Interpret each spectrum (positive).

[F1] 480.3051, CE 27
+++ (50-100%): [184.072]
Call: A weak lead: LPC 15:1, C23H46NO7P, [M+H]+. This spectrum alone may not be enough to confirm it. RT 107 s.
Peaks: 184.072 = C5H15NO4P+

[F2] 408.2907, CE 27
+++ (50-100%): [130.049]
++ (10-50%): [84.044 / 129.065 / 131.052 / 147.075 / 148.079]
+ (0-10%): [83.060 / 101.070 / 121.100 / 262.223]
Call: Probably FA 18:3 amide of glutamine, C23H38N2O4, as [M+H]+. What was isolated is the M+1 isotope of that ion. RT 107 s.

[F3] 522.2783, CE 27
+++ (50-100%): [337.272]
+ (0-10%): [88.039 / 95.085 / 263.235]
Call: Candidate ion formulas, none certain: C24H45NO9P+ (score 0.16, explains 100%). RT 108 s.

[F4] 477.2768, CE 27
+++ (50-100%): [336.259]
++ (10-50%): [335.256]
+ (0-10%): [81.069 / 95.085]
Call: Ion formula probably C23H43NO7P+. What was isolated is the M+1 isotope of that ion. RT 108 s.

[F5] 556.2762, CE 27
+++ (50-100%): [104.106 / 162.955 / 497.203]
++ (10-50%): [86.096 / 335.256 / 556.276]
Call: Probably LPC 18:3, C26H48NO7P, as [M+K]+. This ion alone may not settle the call. RT 108 s.
Peaks: 556.276 = C26H48KNO7P+ (precursor); 497.203 = C23H39KO7P+ (C3H9N lost); 335.256 = C21H35O3+; 162.955 = C2H5KO4P+; 104.106 = C5H14NO+; 86.096 = C5H12N+

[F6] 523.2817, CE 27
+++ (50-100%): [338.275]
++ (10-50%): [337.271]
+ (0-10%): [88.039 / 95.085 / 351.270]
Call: Ion formula probably C26H45NaO7P+. This ion alone may not settle the call. RT 108 s.

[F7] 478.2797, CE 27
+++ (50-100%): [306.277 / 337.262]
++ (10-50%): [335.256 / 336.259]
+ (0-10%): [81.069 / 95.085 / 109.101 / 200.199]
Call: Mass differences fit C2H8NO4P to 337.262. Low-mass fragments fit 95.085 C7H11+. RT 108 s.

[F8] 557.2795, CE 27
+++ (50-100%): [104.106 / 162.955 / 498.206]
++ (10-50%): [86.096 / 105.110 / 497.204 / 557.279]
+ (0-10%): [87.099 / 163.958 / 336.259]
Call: Ion formula probably C26H48KNO7P+. What was isolated is the M+1 isotope of that ion. RT 109 s.

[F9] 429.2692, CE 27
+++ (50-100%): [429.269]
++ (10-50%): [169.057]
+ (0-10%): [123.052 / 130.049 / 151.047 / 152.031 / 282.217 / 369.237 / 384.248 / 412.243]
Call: Probably FA 18:3 amide of glutamine, C23H38N2O4, as [M+Na]+. This ion alone may not settle the call. RT 109 s.
Peaks: 429.269 = C23H38N2NaO4+ (precursor); 412.243 = C23H35NNaO4+ (NH3 lost); 384.248 = C22H35NNaO3+ (CH3NO lost); 369.237 = C22H34NaO3+ (CH4N2O lost); 282.217 = C18H29NNa+; 169.057 = C5H10N2NaO3+; 152.031 = C5H7NNaO3+; 151.047 = C5H8N2NaO2+; 130.049 = C5H8NO3+; 123.052 = C4H8N2NaO+

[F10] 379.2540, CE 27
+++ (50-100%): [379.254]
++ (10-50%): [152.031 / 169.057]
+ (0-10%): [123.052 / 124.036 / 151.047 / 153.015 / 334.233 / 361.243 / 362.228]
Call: [M+Na]+ of C19H36N2O4; a weak lead is Gln-C14:0, CCCCCCCCCCCCCC(=O)NC(CCC(N)=O)C(=O)O or something close to it. RT 110 s.
Chance of each structure for C19H36N2O4 [M+Na]+: Gln-C14:0, CCCCCCCCCCCCCC(=O)NC(CCC(N)=O)C(=O)O, p=0.18; none of these, p=0.82
Peaks: 379.254 = C19H36N2NaO4+ (precursor); 362.228 = C19H33NNaO4+ (NH3 lost); 361.243 = C19H34N2NaO3+ (H2O lost); 334.233 = C18H33NNaO3+ (CH3NO lost); 169.057 = C5H10N2NaO3+; 153.015 = C5H6NaO4+; 152.031 = C5H7NNaO3+; 151.047 = C5H8N2NaO2+; 124.036 = C4H7NNaO2+; 123.052 = C4H8N2NaO+

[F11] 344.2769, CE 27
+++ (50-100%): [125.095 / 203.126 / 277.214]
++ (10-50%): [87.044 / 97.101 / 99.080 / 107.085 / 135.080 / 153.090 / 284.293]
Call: Candidate ion formulas, none certain: C19H38NO4+ (score 0.52, explains 100%). Assuming C19H38NO4+: fragment formulas: 277.214 C18H29O2+, 203.126 C10H19O4+, 153.090 C9H13O2+, 135.080 C9H11O+, 125.095 C8H13O+, 107.085 C8H11+, 99.080 C6H11O+, 97.101 C7H13+, 87.044 C4H7O2+. RT 111 s.

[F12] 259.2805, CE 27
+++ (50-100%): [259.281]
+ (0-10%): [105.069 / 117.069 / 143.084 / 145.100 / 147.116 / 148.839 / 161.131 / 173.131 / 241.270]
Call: Mass differences fit H2O to 241.270. RT 111 s.

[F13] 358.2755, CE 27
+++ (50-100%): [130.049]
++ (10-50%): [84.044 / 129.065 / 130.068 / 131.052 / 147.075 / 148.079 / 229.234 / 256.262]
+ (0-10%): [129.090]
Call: [M+H]+ of C19H36N2O4; a weak lead is Gln-C14:0, CCCCCCCCCCCCCC(=O)NC(CCC(N)=O)C(=O)O or something close to it. What was isolated is the M+1 isotope of that ion. RT 112 s.

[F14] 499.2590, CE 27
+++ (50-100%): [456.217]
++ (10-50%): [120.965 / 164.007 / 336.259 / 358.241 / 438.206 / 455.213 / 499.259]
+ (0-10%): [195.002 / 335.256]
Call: Ion formula probably C23H42NNaO7P+. What was isolated is the M+1 isotope of that ion. RT 113 s.

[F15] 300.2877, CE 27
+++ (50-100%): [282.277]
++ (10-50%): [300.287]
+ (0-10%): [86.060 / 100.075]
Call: A weak lead: SPB 18:1;O2, C18H37NO2, [M+H]+. RT 118 s.
Peaks: 300.287 = C18H38NO2+ (precursor); 282.277 = C18H36NO+ (H2O lost); 100.075 = C5H10NO+

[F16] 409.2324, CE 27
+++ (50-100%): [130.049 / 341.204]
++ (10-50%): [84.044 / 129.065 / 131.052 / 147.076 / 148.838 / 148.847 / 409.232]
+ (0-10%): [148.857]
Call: Candidate ion formulas, none certain: C21H33N2O6+ (score 0.17, explains 50%). RT 119 s.

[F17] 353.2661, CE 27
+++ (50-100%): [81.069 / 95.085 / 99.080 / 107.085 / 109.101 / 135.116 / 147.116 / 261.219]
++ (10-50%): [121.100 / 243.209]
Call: A weak lead: MG 18:3, C21H36O4, [M+H]+. RT 119 s.
Peaks: 261.219 = C18H29O+ (C3H8O3 lost); 243.209 = C18H27+; 147.116 = C11H15+; 135.116 = C10H15+; 121.100 = C9H13+; 109.101 = C8H13+; 107.085 = C8H11+; 99.080 = C6H11O+; 95.085 = C7H11+; 81.069 = C6H9+

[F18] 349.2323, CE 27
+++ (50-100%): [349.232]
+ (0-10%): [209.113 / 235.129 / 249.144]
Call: Ion formula probably C19H34NaO4+. RT 121 s.
Peaks: 349.232 = C19H34NaO4+ (precursor); 249.144 = C13H22NaO3+; 235.129 = C12H20NaO3+; 209.113 = C10H18NaO3+

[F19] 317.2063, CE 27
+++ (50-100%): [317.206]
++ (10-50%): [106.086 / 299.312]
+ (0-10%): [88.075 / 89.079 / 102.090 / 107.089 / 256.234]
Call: Composition C18H30NaO3+; not identified further. This ion alone may not settle the call. RT 122 s.

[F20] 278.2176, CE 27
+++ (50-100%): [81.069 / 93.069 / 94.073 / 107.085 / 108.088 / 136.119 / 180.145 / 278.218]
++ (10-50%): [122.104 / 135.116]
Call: Ion formula probably C18H29O2+. What was isolated is the M+1 isotope of that ion. RT 124 s.

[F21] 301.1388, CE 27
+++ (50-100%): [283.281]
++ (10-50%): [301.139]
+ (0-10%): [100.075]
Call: Ion formula probably C16H22NaO4+. This ion alone may not settle the call. Much of the strong signal is not assigned to this ion. RT 126 s.

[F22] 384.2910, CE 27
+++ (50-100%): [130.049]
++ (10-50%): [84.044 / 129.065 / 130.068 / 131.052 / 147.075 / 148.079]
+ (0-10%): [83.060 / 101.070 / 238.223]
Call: Probably FA 16:1 amide of glutamine, C21H38N2O4, as [M+H]+. What was isolated is the M+1 isotope of that ion. RT 126 s.

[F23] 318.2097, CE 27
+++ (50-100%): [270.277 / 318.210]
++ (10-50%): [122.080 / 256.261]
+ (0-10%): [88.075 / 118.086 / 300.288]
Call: Low-mass fragments fit 122.080 C4H12NO3+, 118.086 C5H12NO2+, 88.075 C4H10NO+. RT 127 s.

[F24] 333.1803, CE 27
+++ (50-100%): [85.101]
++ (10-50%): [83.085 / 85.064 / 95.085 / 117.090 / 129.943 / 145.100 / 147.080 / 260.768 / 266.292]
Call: Low-mass fragments fit 85.101 C6H13+, 83.085 C6H11+. Candidate ion formulas, none certain: C18H25N2O4+ (score 0.46, explains 72%). RT 127 s.

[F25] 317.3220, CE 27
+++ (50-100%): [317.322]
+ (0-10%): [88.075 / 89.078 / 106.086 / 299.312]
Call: Composition C19H42NO2+; not identified further. What was isolated is the M+1 isotope of that ion. The spectrum may be mixed. RT 127 s.

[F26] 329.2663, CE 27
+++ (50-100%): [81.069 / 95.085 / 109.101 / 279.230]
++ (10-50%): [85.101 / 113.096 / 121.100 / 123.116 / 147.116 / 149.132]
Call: A weak lead: FA 18:1;O2 methyl ester, C19H36O4, [M+H]+. This scan alone may not settle the call. RT 127 s.
Peaks: 279.230 = C18H31O2+ (CH6O2 lost); 149.132 = C11H17+; 147.116 = C11H15+; 123.116 = C9H15+; 121.100 = C9H13+; 113.096 = C7H13O+; 109.101 = C8H13+; 95.085 = C7H11+; 85.101 = C6H13+; 81.069 = C6H9+

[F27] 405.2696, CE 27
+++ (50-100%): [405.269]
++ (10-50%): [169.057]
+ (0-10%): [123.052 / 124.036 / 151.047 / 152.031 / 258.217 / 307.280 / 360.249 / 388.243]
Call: Probably FA 16:1 amide of glutamine, C21H38N2O4, as [M+Na]+. RT 127 s.
Peaks: 405.269 = C21H38N2NaO4+ (precursor); 388.243 = C21H35NNaO4+ (NH3 lost); 360.249 = C20H35NNaO3+ (CH3NO lost); 258.217 = C16H29NNa+; 169.057 = C5H10N2NaO3+; 152.031 = C5H7NNaO3+; 151.047 = C5H8N2NaO2+; 124.036 = C4H7NNaO2+; 123.052 = C4H8N2NaO+

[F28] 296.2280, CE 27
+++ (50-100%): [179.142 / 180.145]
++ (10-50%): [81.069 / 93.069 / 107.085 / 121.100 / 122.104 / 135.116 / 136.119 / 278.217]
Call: Ion formula probably C18H31O3+. What was isolated is the M+1 isotope of that ion. RT 128 s.

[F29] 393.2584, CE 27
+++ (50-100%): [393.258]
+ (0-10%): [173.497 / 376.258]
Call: A weak lead: MG 18:2;O, C21H38O5, [M+Na]+. This ion alone may not settle the call. RT 129 s.

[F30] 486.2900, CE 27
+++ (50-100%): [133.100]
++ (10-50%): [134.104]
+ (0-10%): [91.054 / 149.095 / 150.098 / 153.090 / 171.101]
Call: Tentatively CCCc1ccc(C2OC(C(O)CO)C3OC(c4ccc(CCC)cc4)OC(CCC)C3O2)cc1 (C29H40O6, [M+H]+). What was isolated is the M+1 isotope of that ion. RT 129 s.

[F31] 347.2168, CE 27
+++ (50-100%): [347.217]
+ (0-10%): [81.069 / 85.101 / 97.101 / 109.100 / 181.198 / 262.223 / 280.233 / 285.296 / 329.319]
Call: Composition C19H32NaO4+; not identified further. This ion alone may not settle the call. RT 129 s.

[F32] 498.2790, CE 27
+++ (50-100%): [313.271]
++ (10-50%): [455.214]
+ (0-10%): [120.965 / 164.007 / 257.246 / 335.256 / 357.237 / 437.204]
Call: Composition C22H45NO9P+; not identified further. This scan alone may not settle the call. RT 129 s.
Peaks: 335.256 = C21H35O3+; 313.271 = C19H37O3+

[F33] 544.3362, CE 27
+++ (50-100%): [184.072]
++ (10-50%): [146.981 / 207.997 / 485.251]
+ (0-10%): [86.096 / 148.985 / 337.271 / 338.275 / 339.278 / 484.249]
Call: Ion formula probably C26H52NNaO7P+. RT 129 s.
Peaks: 207.997 = C3H8NNaO6P+; 146.981 = C2H5NaO4P+; 86.096 = C5H12N+

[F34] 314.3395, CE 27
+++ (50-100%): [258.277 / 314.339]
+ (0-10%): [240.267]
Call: Ion formula probably C20H44NO+. RT 129 s.
Peaks: 314.339 = C20H44NO+ (precursor); 258.277 = C16H36NO+ (C4H8 lost); 240.267 = C16H34N+ (C4H10O lost)

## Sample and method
Organism or sample type: Helicoverpa armigera
Acquired on: Thermo Fusion Tribrid Orbitrap
Time: late response (48 h)
Method: positive mode
Treatment: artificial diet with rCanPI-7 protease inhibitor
Material: whole larvae
Medium: artificial diet
Sample metadata: sample source: Late
Project: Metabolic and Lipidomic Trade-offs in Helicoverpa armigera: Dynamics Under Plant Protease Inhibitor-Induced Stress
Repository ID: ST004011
